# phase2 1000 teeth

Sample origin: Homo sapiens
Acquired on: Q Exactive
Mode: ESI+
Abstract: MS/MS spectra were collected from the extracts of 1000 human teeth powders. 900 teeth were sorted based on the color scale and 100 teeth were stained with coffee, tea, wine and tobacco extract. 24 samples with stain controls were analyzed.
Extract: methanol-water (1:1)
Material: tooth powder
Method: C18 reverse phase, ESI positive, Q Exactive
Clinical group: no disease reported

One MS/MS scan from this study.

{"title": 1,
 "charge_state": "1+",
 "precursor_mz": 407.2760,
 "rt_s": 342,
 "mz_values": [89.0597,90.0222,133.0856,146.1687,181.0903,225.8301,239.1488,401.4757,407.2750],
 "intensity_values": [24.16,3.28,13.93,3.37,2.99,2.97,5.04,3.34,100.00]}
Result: Tentative composition C22H40NaO5+. Another ion of the same compound would help confirm this. (p = 0.74)
